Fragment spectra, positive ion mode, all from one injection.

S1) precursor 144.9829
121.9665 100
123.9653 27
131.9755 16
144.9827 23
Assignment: Tentative composition C5H2N2NaS+. Much of the strong signal is not assigned to this ion. Elutes at 9.0 min.

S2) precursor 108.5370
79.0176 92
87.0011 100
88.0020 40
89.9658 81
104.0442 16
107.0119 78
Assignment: Likely inorganic or metal-containing ion. A better scan would help confirm this. Estimated probability 0.77. Elutes at 10.0 min.

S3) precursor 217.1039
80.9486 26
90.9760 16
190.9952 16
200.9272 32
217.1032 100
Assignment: Likely inorganic or metal-containing ion. A better scan would help confirm this. Estimated probability 0.76. Elutes at 9.2 min.

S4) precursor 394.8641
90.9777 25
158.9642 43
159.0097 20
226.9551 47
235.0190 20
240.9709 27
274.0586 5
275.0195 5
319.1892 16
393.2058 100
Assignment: Likely inorganic or metal-containing ion. Estimated probability 0.80. Elutes at 9.7 min.

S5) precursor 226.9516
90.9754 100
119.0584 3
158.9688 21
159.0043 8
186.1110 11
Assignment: Likely salt cluster ion: C3H3O6Na4+. A better scan would help confirm this. Estimated probability 0.95. Elutes at 8.9 min.

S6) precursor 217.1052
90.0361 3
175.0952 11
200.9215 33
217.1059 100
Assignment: Likely inorganic or metal-containing ion. A better scan would help confirm this. Estimated probability 0.78. Elutes at 8.8 min.

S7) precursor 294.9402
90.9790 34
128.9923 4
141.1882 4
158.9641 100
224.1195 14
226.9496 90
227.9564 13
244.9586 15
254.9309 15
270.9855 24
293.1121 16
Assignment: Likely salt cluster ion: C4O4F6Na3+. Estimated probability 0.97. Elutes at 9.3 min.

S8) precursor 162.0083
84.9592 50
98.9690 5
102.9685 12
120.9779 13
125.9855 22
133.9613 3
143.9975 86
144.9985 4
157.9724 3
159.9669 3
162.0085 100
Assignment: Likely inorganic or metal-containing ion. Estimated probability 0.80. Elutes at 10.0 min.

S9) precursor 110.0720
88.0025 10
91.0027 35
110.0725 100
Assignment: Tentative composition C5H8N3+. A better scan would help confirm this. Elutes at 9.1 min.

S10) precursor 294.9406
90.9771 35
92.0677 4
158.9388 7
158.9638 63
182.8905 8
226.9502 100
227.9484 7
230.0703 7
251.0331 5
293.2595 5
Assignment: Likely salt cluster ion: C4O4F6Na3+. Estimated probability 0.97. Elutes at 9.9 min.

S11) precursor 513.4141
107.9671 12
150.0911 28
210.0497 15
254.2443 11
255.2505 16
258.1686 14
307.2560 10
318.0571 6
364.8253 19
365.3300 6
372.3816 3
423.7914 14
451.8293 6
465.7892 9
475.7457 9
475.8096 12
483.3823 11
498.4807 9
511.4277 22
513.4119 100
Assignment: Ion formula C28H58NaO6+; adduct and structure open. Another ion of the same compound would help confirm this. Much of the strong signal is not assigned to this ion. Elutes at 8.6 min.

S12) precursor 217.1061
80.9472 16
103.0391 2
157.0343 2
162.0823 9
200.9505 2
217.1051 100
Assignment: Likely inorganic or metal-containing ion. A better scan would help confirm this. Estimated probability 0.75. Elutes at 9.0 min.

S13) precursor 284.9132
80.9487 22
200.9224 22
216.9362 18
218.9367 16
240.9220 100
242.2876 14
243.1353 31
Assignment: Likely inorganic or metal-containing ion. A better scan would help confirm this. Estimated probability 0.58. Elutes at 9.7 min.

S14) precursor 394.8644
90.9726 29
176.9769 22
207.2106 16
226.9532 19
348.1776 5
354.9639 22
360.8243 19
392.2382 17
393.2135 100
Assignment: Likely inorganic or metal-containing ion. A better scan would help confirm this. Estimated probability 0.73. Elutes at 9.8 min.

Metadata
Source: Homo sapiens
MS platform: maXis
Preparation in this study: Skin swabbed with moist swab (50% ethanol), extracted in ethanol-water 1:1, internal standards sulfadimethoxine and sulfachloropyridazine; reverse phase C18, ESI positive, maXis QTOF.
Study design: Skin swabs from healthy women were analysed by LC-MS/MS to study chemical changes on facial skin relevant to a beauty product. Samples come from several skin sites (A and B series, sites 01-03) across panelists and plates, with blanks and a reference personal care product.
Method: C18 reverse phase, ESI positive, maXis
Extract: ethanol-water 1:1
Material: facial skin swab
Clinical group: healthy
Data set: Shiseido skin samples
Repository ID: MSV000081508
